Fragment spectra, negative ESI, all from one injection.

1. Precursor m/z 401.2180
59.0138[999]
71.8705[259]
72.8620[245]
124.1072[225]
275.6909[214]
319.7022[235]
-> Best ion formula, uncertain: C20H33O8-. Much of the strong signal is not assigned to this ion. The spectrum may be mixed. Observed at 1144 s. CE 30.

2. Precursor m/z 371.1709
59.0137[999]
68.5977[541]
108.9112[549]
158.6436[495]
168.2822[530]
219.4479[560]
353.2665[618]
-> Best ion formula, uncertain: C18H27O8-. This scan alone may not settle the call. Much of the strong signal is not assigned to this ion. The spectrum may be mixed. Observed at 1146 s. CE 30.

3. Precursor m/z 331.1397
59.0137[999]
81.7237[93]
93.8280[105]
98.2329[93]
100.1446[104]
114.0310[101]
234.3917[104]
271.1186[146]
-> Ion formula C15H23O8-; adduct and structure open. (p = 0.93). Observed at 1147 s. CE 30.
Annotated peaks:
- m/z 59.0137 C2H3O2-
- m/z 271.1186 C13H19O6- (loss of C2H4O2)

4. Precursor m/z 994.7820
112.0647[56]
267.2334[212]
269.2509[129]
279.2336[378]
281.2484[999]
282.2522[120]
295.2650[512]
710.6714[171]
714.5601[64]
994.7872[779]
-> Best ion formula, uncertain: C58H109NO9P-. (p = 0.64). Observed at 1144 s. CE 30.
Structure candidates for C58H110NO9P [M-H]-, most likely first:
- CCCCCCCC=CCCCCCCCC(=O)OCC(COP(=O)(O)OCCNC(=O)CCCCCCCCCCCCCCCCC)OC(=O)CCCCCCCC=CCCCCCCCC (in silico) 0.11
- CCCCCCCC=CCCCCCCCC(=O)OC(COC(=O)CCCCCCCC=CCCCCCCCC)COP(=O)(O)OCCNC(=O)CCCCCCCCCCCCCCCCC (in silico) 0.04
- none of these 0.85
Annotated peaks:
- m/z 267.2334 C17H31O2-
- m/z 279.2336 C18H31O2-
- m/z 281.2484 C18H33O2-
- m/z 295.2650 C19H35O2-
- m/z 994.7872 C58H109NO9P- precursor

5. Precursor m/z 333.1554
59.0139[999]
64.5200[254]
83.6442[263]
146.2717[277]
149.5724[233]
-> Ion formula C15H25O8-; adduct and structure open. This scan alone may not settle the call. Much of the strong signal is not assigned to this ion. Observed at 1147 s. CE 30.

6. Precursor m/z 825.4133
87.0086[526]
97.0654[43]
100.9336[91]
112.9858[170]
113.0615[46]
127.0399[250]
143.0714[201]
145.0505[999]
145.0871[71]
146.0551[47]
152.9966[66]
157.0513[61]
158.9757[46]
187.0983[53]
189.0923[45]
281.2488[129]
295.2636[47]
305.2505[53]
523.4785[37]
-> No confident formula. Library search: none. Observed at 1146 s. CE 30.

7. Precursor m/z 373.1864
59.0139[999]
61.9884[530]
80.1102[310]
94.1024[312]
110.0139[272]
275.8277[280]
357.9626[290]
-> Ion formula C18H29O8-; adduct and structure open. This scan alone may not settle the call. Much of the strong signal is not assigned to this ion. The spectrum may be mixed. Observed at 1145 s. CE 30.

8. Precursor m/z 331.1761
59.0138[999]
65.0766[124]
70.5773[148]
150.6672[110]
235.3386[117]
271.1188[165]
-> Ion formula C16H27O7-; adduct and structure open. (p = 0.94) The spectrum may be mixed. Observed at 1146 s. CE 30.
Annotated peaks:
- m/z 59.0138 C2H3O2-
- m/z 271.1188 C13H19O6- (loss of C3H8O)

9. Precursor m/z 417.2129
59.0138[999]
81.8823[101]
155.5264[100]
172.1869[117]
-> Ion formula C20H33O9-; adduct and structure open. This scan alone may not settle the call. (p = 0.95) The spectrum may be mixed. Observed at 1147 s. CE 30.
Annotated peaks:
- m/z 59.0138 C2H3O2-

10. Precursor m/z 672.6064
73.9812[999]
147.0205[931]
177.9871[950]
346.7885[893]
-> Likely inorganic or metal-containing ion. (p = 0.65). Observed at 1145 s. CE 30.

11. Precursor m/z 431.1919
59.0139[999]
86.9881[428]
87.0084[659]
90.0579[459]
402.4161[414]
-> Best ion formula, uncertain: C20H31O10-. (p = 0.76) The spectrum may be mixed. Observed at 1144 s. CE 30.
Annotated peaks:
- m/z 59.0139 C2H3O2-
- m/z 87.0084 C3H3O3-

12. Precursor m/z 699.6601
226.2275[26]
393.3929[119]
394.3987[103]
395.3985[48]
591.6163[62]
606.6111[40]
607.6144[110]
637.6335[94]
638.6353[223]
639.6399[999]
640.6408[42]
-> Likely inorganic or metal-containing ion. (p = 0.80) The spectrum may be mixed. Observed at 1145 s. CE 30.

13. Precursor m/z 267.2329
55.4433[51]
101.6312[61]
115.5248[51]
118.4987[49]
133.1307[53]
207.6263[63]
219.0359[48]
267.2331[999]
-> Best ion formula, uncertain: C17H31O2-. Possibly formed in the source. Observed at 1147 s. CE 30.

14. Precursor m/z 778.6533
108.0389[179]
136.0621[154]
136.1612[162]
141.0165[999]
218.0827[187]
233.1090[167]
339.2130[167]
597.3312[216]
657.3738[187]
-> Best ion formula, uncertain: C45H89NNaO7-. Another ion of the same compound would help confirm this. Observed at 1146 s. CE 30.

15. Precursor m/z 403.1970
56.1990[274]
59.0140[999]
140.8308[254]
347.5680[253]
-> Ion formula C19H31O9-; adduct and structure open. This scan alone may not settle the call. (p = 0.95) The spectrum may be mixed. Observed at 1147 s. CE 30.
Annotated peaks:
- m/z 59.0140 C2H3O2-

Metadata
Organism or sample type: Caenorhabditis elegans
Instrument: Thermo Orbitrap ID-X Tribrid
Study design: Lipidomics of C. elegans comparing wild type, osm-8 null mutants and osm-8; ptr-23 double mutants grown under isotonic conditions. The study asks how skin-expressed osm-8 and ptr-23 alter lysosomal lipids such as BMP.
Sample metadata: medium: NGM plates with OP50, 51 mM NaCl; method: negative mode lipidomics, C18; genotype: wild type; material: whole worms (day 1 adults); time: day 1 adult
Study: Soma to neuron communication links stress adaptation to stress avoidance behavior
